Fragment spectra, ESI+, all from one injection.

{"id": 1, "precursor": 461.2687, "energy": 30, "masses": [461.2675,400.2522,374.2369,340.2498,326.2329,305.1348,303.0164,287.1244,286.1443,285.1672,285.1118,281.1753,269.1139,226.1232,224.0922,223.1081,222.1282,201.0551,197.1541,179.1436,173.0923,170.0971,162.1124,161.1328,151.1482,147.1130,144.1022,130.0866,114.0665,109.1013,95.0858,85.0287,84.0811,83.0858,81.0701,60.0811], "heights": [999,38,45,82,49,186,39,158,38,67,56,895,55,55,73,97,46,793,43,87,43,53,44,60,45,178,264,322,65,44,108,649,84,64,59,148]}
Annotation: Formula candidates: C22H41N2O6S+ 0.34. Low-mass fragments fit 170.0971 C12H12N+, 161.1328 C12H17+, 147.1130 C6H15N2O2+, 144.1022 C7H14NO2+, 130.0866 C6H12NO2+, 114.0665 C4H8N3O+, 95.0858 C7H11+, 85.0287 C4H5O2+, 84.0811 C5H10N+, 83.0858 C6H11+, 81.0701 C6H9+, 60.0811 C3H10N+.

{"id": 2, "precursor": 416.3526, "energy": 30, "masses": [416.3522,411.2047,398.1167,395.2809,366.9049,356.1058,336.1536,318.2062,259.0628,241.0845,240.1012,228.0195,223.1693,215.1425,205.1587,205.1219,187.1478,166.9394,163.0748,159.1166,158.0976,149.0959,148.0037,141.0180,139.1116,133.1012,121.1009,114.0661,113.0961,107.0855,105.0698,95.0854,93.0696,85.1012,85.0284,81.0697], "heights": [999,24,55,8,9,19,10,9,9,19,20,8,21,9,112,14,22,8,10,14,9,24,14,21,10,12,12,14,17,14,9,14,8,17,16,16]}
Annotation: Tentative composition C27H46NO2+.
Peaks:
- 416.3522 = C27H46NO2+ precursor
- 223.1693 = C14H23O2+
- 215.1425 = C15H19O+
- 205.1587 = C14H21O+
- 205.1219 = C13H17O2+
- 187.1478 = C14H19+
- 163.0748 = C10H11O2+
- 159.1166 = C12H15+
- 158.0976 = C11H12N+
- 149.0959 = C10H13O+
- 139.1116 = C9H15O+
- 133.1012 = C10H13+
- 121.1009 = C9H13+
- 113.0961 = C7H13O+
- 107.0855 = C8H11+
- 105.0698 = C8H9+
- 95.0854 = C7H11+
- 93.0696 = C7H9+
- 85.1012 = C6H13+
- 85.0284 = C4H5O2+
- 81.0697 = C6H9+

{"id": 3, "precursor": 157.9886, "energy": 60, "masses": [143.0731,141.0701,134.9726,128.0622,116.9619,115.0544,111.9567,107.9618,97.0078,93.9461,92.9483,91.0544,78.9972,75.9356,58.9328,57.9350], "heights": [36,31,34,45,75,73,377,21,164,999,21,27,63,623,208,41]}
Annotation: Reads as inorganic or metal-containing ion.

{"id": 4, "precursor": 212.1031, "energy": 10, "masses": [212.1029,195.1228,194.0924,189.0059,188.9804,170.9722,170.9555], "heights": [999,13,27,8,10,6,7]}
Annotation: Tentative composition C9H14N3O3+.

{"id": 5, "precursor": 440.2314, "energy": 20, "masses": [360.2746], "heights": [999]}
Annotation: C19H38NO8S+; most likely C19H37NO8S as [M+H]+. No structure assigned. Class: Fatty Acyls. A better scan would help confirm this.
Structure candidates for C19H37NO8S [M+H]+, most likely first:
- C[N+](C)(C)CC(CC(=O)[O-])OC(=O)CCCCCCCCCCCOS(=O)(=O)O (in silico) 0.10
- CC(CCCCCCCCCC(=O)OC(CC(=O)[O-])C[N+](C)(C)C)OS(=O)(=O)O (in silico) 0.04
- something else 0.86
Peaks:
- 360.2746 = C19H38NO5+ loss of SO3

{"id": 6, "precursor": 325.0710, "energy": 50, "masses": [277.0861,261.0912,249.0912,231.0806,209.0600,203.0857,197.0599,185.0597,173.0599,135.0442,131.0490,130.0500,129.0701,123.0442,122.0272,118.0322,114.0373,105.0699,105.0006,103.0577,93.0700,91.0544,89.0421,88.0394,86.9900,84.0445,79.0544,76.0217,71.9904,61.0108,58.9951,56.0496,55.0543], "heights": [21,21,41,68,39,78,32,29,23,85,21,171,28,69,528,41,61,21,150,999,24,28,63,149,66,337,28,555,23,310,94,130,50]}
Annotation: Tentative composition C11H21N2O3S3+. Class: Carboxylic acids and derivatives.
Structure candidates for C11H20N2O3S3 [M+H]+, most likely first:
- CSCCCCNC(=S)SCC(NC(C)=O)C(=O)O 0.38
- something else 0.62
Peaks:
- 231.0806 = C9H15N2O3S+ loss of C2H6S2
- 203.0857 = C8H15N2O2S+
- 135.0442 = C8H7O2+
- 130.0500 = C5H8NO3+
- 123.0442 = C7H7O2+
- 122.0272 = C3H8NO2S+
- 118.0322 = C4H8NOS+
- 114.0373 = C5H8NS+
- 105.0006 = C3H5O2S+
- 103.0577 = C5H11S+
- 88.0394 = C3H6NO2+
- 86.9900 = C3H3OS+
- 84.0445 = C4H6NO+
- 76.0217 = C2H6NS+
- 61.0108 = C2H5S+
- 58.9951 = C2H3S+
- 56.0496 = C3H6N+
- 55.0543 = C4H7+

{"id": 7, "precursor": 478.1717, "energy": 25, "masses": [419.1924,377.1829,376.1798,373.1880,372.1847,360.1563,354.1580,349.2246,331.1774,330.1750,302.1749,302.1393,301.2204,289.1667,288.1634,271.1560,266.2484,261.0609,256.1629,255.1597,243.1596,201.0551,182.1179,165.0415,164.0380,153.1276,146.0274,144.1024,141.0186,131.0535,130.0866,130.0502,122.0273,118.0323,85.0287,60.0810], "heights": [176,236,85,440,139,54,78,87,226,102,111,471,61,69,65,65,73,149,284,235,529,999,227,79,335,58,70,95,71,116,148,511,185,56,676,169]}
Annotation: Tentative composition C23H28NO10+.
Peaks:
- 377.1829 = C20H27NO6+•
- 373.1880 = C21H27NO5+•
- 331.1774 = C19H25NO4+•
- 302.1749 = C18H24NO3+
- 302.1393 = C17H20NO4+
- 261.0609 = C10H13O8+
- 255.1597 = C14H23O4+
- 243.1596 = C13H23O4+
- 201.0551 = C12H9O3+
- 182.1179 = C10H16NO2+
- 153.1276 = C10H17O+
- 144.1024 = C7H14NO2+
- 141.0186 = C6H5O4+
- 130.0866 = C6H12NO2+
- 130.0502 = C5H8NO3+
- 85.0287 = C4H5O2+
- 60.0810 = C3H10N+

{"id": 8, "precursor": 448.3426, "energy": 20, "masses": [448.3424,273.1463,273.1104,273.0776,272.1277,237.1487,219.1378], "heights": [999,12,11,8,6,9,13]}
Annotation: The ion is C27H46NO4+.

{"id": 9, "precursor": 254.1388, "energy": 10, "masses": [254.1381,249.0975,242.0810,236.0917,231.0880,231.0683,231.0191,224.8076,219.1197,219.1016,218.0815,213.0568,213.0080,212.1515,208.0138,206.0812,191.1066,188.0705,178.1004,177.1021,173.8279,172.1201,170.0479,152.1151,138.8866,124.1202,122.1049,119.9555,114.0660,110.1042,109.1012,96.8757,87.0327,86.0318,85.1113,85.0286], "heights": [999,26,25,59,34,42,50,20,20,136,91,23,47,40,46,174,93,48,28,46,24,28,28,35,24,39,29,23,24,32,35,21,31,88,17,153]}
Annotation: Tentative composition C13H20NO4+.

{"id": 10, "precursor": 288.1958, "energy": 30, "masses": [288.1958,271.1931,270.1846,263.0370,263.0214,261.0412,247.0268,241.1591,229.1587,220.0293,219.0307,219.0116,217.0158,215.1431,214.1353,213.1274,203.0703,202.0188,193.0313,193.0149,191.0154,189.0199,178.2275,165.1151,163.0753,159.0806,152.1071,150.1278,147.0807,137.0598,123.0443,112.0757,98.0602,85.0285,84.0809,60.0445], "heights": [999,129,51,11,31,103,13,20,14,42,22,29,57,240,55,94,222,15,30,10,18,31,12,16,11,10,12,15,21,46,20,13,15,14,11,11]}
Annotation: The ion is C18H26NO2+.

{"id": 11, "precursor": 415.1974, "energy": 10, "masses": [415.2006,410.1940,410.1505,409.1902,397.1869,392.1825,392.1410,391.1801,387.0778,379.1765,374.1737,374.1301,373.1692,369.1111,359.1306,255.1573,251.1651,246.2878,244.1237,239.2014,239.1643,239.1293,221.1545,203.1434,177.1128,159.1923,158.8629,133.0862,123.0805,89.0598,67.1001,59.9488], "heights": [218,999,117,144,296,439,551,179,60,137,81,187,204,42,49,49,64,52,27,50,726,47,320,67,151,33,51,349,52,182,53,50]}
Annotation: Mass differences fit H2O to 397.1869, 2 H2O to 379.1765, C6H8O6 to 239.1643. Low-mass fragments fit 133.0862 C6H13O3+, 123.0805 C8H11O+, 89.0598 C4H9O2+.

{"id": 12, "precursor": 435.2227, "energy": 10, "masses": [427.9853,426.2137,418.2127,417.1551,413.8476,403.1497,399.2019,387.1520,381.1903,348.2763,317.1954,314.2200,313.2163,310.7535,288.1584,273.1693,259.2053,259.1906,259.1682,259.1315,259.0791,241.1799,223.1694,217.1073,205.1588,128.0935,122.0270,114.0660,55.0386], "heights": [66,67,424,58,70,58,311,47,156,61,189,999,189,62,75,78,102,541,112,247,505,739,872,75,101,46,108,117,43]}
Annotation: Tentative composition C20H35O10+. This ion alone may not settle the call.
Peaks:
- 399.2019 = C20H31O8+ loss of 2 H2O
- 381.1903 = C20H29O7+ loss of 3 H2O
- 317.1954 = C16H29O6+
- 273.1693 = C14H25O5+
- 259.2053 = C18H27O+
- 259.1906 = C14H27O4+
- 241.1799 = C14H25O3+
- 223.1694 = C14H23O2+
- 217.1073 = C10H17O5+
- 205.1588 = C14H21O+

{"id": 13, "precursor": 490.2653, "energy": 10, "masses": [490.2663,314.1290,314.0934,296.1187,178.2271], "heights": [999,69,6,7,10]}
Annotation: Tentative composition C23H40NO10+. A better scan would help confirm this.

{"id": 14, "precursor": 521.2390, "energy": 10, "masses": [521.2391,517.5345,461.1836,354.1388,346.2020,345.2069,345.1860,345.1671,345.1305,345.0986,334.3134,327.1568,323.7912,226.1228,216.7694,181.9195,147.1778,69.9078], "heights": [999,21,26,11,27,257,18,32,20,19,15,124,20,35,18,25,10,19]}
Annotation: C27H37O10+; most likely C27H36O10 as [M+H]+. No structure assigned. Class: Steroids and steroid derivatives. A better scan would help confirm this.
Peaks:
- 521.2391 = C27H37O10+ precursor
- 345.2069 = C21H29O4+
- 345.1860 = C24H25O2+

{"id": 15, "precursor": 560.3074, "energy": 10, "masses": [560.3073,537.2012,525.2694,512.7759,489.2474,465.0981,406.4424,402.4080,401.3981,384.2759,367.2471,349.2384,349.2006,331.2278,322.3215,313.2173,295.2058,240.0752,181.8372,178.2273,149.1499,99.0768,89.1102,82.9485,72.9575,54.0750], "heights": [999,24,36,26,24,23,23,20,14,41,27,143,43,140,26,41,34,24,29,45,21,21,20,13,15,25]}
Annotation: C27H46NO11+; most likely C27H45NO11 as [M+H]+. No structure assigned.
Structure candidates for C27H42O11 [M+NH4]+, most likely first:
- Cortolone-3-glucuronide, CC12CC(OC3OC(C(=O)O)C(O)C(O)C3O)CCC1CCC1C2C(=O)CC2(C)C1CCC2(O)C(O)CO 0.19
- CC12CCC(O)CC1CCC1C2C(O)CC2(C)C1CCC2(O)C(=O)COC1OC(C(=O)O)C(O)C(O)C1O 0.08
- something else 0.73
Peaks:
- 560.3073 = C27H46NO11+ precursor
- 525.2694 = C27H41O10+ loss of H2O + NH3
- 384.2759 = C21H38NO5+
- 349.2384 = C21H33O4+
- 349.2006 = C20H29O5+
- 331.2278 = C21H31O3+
- 295.2058 = C21H27O+

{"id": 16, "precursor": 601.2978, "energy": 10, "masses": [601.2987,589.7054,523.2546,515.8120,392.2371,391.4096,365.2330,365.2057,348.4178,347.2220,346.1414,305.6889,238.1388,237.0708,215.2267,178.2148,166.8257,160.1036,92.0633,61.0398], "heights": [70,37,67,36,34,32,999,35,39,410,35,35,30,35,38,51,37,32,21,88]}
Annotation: Formula candidates: C28H45N2O12+ 0.23.

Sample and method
Organism listed for the study: Homo sapiens
Project: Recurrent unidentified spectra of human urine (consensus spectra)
